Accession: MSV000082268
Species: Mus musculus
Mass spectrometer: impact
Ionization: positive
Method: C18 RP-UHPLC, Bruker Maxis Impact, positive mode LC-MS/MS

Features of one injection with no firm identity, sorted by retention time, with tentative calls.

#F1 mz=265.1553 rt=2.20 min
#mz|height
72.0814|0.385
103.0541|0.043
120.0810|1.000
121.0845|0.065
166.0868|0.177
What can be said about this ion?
Fragment formulas: 166.0868 C9H12NO2+, 103.0541 C8H7+, 72.0814 C4H10N+. Ion C14H21N2O3+, likely [M+H]+ of C14H20N2O3; structure open. Class: Carboxylic acids and derivatives. Estimated probability 1.00.
Ranked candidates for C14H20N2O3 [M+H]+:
Valylphenylalanine, CC(C)C(N)C(=O)NC(Cc1ccccc1)C(=O)O: 10%
none of these: 90%

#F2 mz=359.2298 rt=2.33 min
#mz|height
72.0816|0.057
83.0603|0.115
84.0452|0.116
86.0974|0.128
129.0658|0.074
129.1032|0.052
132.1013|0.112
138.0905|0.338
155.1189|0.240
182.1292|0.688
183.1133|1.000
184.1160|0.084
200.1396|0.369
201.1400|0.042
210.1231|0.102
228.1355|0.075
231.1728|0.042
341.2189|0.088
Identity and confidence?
Main product ions: 200.1396 C9H18N3O2+, 183.1133 C9H15N2O2+, 182.1292 C9H16N3O+, 138.0905 C8H12NO+. Tentatively Gln-Val-Leu, CC(C)CC(NC(=O)C(NC(=O)C(N)CCC(N)=O)C(C)C)C(=O)O or a related isomer (C16H30N4O5, [M+H]+). Estimated probability 0.52.
Ranked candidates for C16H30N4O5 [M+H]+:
Gln-Val-Leu, CC(C)CC(NC(=O)C(NC(=O)C(N)CCC(N)=O)C(C)C)C(=O)O: 37%
Gln-Val-Ile, CCC(C)C(NC(=O)C(NC(=O)C(N)CCC(N)=O)C(C)C)C(=O)O: 11%
none of these: 52%

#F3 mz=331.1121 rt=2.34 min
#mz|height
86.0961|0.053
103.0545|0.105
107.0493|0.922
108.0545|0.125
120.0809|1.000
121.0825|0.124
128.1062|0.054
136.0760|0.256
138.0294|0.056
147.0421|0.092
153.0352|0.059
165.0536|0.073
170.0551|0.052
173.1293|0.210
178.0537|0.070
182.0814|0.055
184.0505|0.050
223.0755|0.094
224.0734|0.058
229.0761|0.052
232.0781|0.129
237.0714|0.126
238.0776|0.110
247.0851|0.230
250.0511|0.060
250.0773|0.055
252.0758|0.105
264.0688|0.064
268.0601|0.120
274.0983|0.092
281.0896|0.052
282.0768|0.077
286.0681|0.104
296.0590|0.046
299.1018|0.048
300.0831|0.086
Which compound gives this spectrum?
Main product ions: 247.0851 C16H11N2O+, 232.0781 C13H14NOS+, 136.0760 C8H10NO+, 107.0493 C7H7O+. Ion C17H19N2O3S+, likely [M+H]+ of C17H18N2O3S; structure open. Estimated probability 0.75.

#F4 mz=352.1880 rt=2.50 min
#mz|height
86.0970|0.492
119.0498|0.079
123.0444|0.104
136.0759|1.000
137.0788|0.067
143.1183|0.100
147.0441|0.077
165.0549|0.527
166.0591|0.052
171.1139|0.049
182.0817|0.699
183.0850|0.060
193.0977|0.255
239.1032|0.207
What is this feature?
Fragments: 182.0817 C9H12NO3+, 165.0549 C9H9O3+, 136.0759 C8H10NO+. Tentatively Leu-Gly-Tyr, CC(C)CC(N)C(=O)NCC(=O)NC(Cc1ccc(O)cc1)C(=O)O or a related isomer (C17H25N3O5, [M+H]+). Class: Polypeptides. Estimated probability 0.51.
Ranked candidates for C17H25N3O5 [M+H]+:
Leu-Gly-Tyr, CC(C)CC(N)C(=O)NCC(=O)NC(Cc1ccc(O)cc1)C(=O)O: 51%
Ile-Gly-Tyr, CCC(C)C(N)C(=O)NCC(=O)NC(Cc1ccc(O)cc1)C(=O)O: 7%
Gly-Leu-Tyr, CC(C)CC(NC(=O)CN)C(=O)NC(Cc1ccc(O)cc1)C(=O)O: 4%
none of these: 38%

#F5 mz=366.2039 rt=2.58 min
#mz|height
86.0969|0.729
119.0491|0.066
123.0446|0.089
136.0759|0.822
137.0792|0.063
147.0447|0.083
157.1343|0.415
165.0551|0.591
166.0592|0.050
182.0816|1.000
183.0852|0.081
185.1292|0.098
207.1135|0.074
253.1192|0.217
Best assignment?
Ion C18H28N3O5+, likely [M+H]+ of C18H27N3O5; structure open. Class: Polypeptides. A better scan would help confirm this. Estimated probability 0.91.
Ranked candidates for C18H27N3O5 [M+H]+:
Ile-Ala-Tyr, CCC(C)C(N)C(=O)NC(C)C(=O)NC(Cc1ccc(O)cc1)C(=O)O: 6%
Leu-Ala-Tyr, CC(C)CC(N)C(=O)NC(C)C(=O)NC(Cc1ccc(O)cc1)C(=O)O: 5%
none of these: 89%

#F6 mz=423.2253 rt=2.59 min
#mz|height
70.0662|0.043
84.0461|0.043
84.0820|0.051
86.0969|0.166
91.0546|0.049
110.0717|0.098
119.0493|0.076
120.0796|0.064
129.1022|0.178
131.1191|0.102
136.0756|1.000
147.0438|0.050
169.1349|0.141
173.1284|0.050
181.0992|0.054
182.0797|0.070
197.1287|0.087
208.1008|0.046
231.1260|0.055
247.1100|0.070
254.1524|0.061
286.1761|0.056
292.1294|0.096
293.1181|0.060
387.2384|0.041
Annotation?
Fragment formulas: 197.1287 C10H17N2O2+, 169.1349 C9H17N2O+, 136.0756 C8H10NO+, 131.1191 C6H15N2O+, 110.0717 C5H8N3+, 86.0969 C5H12N+. Tentatively Tyr-Leu-Gln, CC(C)CC(NC(=O)C(N)Cc1ccc(O)cc1)C(=O)NC(CCC(N)=O)C(=O)O or a related isomer (C20H30N4O6, [M+H]+). Estimated probability 0.51.

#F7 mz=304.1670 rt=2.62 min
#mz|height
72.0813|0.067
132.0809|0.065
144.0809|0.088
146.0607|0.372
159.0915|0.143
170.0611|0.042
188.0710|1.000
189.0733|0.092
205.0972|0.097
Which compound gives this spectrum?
Main product ions: 188.0710 C11H10NO2+, 146.0607 C9H8NO+. Tentatively Val-trp, CC(C)C(N)C(=O)NC(Cc1c[nH]c2ccccc12)C(=O)O or a related isomer (C16H21N3O3, [M+H]+). Estimated probability 0.63.
Ranked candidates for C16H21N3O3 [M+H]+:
Val-trp, CC(C)C(N)C(=O)NC(Cc1c[nH]c2ccccc12)C(=O)O: 63%
2-(2-aminopentanoylamino)-3-(1H-indol-3-yl)propanoic acid, CCCC(N)C(=O)NC(Cc1c[nH]c2ccccc12)C(=O)O: 7%
tryptophylvaline, CC(C)C(NC(=O)C(N)Cc1c[nH]c2ccccc12)C(=O)O: 4%
none of these: 26%

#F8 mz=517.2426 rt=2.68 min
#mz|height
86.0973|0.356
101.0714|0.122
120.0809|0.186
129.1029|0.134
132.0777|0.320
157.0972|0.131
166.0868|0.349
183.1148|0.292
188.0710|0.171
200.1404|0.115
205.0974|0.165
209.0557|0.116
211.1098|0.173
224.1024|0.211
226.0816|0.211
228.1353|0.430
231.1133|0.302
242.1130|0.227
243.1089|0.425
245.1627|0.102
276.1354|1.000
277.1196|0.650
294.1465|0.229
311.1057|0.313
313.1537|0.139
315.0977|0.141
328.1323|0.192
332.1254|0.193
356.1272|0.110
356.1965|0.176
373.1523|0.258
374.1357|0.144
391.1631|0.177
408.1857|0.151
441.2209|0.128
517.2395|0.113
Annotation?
Ion C24H33N6O7+, likely [M+H]+ of C24H32N6O7; structure open. Class: Polypeptides. A better scan would help confirm this. Estimated probability 0.86.
Ranked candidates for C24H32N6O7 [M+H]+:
CC(NC(=O)CNC(=O)C(CO)NC(=O)C1CCCN1)C(=O)NC(Cc1c[nH]c2ccccc12)C(=O)O (in silico): 19%
none of these: 81%

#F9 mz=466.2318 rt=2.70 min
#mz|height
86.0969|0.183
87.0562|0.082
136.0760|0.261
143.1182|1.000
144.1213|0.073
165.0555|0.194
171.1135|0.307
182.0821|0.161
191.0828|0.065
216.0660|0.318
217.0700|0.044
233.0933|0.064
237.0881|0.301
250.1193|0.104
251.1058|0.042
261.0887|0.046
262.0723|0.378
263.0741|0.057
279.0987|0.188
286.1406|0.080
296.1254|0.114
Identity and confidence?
Ion C21H32N5O7+, likely [M+H]+ of C21H31N5O7; structure open. Class: Polypeptides. A better scan would help confirm this. Estimated probability 0.82.
Ranked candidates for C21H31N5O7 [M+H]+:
CC(C)CC(NC(=O)CN)C(=O)NC(CC(N)=O)C(=O)NC(Cc1ccc(O)cc1)C(=O)O (in silico): 14%
CCC(C)C(NC(=O)CN)C(=O)NC(CC(N)=O)C(=O)NC(Cc1ccc(O)cc1)C(=O)O (in silico): 3%
none of these: 83%

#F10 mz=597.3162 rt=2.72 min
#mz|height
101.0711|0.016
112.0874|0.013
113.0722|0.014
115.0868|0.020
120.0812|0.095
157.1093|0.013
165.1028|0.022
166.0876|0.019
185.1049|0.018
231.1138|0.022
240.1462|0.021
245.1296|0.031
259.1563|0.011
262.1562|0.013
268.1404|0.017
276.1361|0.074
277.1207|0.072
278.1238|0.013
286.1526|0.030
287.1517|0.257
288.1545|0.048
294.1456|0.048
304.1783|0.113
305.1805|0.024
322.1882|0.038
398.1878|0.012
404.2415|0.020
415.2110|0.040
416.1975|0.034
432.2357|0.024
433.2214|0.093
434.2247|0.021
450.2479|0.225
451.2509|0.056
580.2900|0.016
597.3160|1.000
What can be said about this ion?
Ion C29H41N8O6+, likely [M+H]+ of C29H40N8O6; structure open. A better scan would help confirm this. Estimated probability 0.89.
Ranked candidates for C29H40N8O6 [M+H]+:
N=C(N)NCCCC(NC(=O)C(N)Cc1ccccc1)C(=O)NC(CCC(N)=O)C(=O)NC(Cc1ccccc1)C(=O)O (in silico): 19%
none of these: 81%

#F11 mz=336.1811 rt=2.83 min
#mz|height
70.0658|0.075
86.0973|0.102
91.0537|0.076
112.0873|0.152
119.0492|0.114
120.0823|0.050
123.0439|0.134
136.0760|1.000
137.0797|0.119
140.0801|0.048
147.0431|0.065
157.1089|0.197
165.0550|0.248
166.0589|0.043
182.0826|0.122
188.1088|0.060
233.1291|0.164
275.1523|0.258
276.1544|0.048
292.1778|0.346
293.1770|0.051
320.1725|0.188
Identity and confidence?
Fragment formulas: 182.0826 C9H12NO3+, 165.0550 C9H9O3+, 136.0760 C8H10NO+, 123.0439 C7H7O2+. Ion C18H26NO5+, likely [M+H]+ of C18H25NO5; structure open. Estimated probability 0.75.

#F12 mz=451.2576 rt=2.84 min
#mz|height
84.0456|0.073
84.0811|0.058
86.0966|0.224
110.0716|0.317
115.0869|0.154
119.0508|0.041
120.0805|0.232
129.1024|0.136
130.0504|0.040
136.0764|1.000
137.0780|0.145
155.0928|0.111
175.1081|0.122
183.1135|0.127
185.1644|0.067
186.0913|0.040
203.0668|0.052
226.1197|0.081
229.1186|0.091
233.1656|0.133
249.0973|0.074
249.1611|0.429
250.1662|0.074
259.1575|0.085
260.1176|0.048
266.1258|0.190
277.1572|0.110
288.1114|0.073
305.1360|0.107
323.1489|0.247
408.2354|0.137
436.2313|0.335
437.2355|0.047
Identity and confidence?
Ion C22H35N4O6+, likely [M+H]+ of C22H34N4O6; structure open. A better scan would help confirm this. Estimated probability 0.84.

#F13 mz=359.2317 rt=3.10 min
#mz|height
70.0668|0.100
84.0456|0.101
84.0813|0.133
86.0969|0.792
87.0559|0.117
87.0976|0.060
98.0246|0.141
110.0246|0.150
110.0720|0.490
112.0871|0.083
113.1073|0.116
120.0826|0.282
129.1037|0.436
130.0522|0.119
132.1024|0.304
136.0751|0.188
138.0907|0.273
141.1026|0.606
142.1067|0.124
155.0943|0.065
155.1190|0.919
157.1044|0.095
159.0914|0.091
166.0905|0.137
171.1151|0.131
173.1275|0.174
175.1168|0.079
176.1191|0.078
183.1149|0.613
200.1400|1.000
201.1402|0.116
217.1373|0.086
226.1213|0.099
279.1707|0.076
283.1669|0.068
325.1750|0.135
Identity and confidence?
Main product ions: 200.1400 C9H18N3O2+, 155.1190 C8H15N2O+, 86.0969 C5H12N+. Ion C16H31N4O5+, likely [M+H]+ of C16H30N4O5; structure open. Estimated probability 0.95.
Ranked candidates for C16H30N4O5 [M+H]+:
Asn-Leu-Leu, CC(C)CC(NC(=O)C(CC(C)C)NC(=O)C(N)CC(N)=O)C(=O)O: 30%
none of these: 70%

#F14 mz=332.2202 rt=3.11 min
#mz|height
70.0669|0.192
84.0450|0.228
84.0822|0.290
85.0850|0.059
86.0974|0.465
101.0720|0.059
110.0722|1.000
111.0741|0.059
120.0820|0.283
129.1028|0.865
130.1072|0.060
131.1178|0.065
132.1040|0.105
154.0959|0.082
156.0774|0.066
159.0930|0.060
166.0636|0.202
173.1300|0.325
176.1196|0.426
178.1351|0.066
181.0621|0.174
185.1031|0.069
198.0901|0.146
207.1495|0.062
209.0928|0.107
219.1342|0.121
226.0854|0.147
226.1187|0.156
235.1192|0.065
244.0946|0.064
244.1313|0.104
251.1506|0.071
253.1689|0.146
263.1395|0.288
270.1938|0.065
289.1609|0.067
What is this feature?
Ion C15H30N3O5+, likely [M+H]+ of C15H29N3O5; structure open. A better scan would help confirm this. Estimated probability 0.71.
Ranked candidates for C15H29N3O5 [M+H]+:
Ile-Ser-Ile, CCC(C)C(N)C(=O)NC(CO)C(=O)NC(C(=O)O)C(C)CC: 7%
Leu-Ser-Leu, CC(C)CC(N)C(=O)NC(CO)C(=O)NC(CC(C)C)C(=O)O: 4%
Ile-Ser-Leu, CCC(C)C(N)C(=O)NC(CO)C(=O)NC(CC(C)C)C(=O)O: 3%
Leu-Ser-Ile, CCC(C)C(NC(=O)C(CO)NC(=O)C(N)CC(C)C)C(=O)O: 3%
none of these: 83%

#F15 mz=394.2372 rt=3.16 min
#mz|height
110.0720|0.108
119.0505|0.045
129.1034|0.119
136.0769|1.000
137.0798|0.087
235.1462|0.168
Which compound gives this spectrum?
Fragments: 136.0769 C8H10NO+, 119.0505 C8H7O+, 110.0720 C5H8N3+. Ion C20H32N3O5+, likely [M+H]+ of C20H31N3O5; structure open. Estimated probability 0.96.
Ranked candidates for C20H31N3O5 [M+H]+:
Tyr-Val-Ile, CCC(C)C(NC(=O)C(NC(=O)C(N)Cc1ccc(O)cc1)C(C)C)C(=O)O: 8%
Tyr-Val-Leu, CC(C)CC(NC(=O)C(NC(=O)C(N)Cc1ccc(O)cc1)C(C)C)C(=O)O: 7%
none of these: 85%

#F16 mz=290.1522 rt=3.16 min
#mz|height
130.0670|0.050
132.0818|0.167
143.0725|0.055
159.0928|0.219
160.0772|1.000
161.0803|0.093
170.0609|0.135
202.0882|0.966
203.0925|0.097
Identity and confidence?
Main product ions: 160.0772 C10H10NO+, 159.0928 C10H11N2+. [M+H]+ of C15H19N3O3; probably COC(=O)C(Cc1c[nH]c2ccccc12)NC(=O)C(C)N or a near isomer. Class: Carboxylic acids and derivatives. Estimated probability 0.75.
Ranked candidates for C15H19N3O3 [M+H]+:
COC(=O)C(Cc1c[nH]c2ccccc12)NC(=O)C(C)N: 75%
none of these: 25%
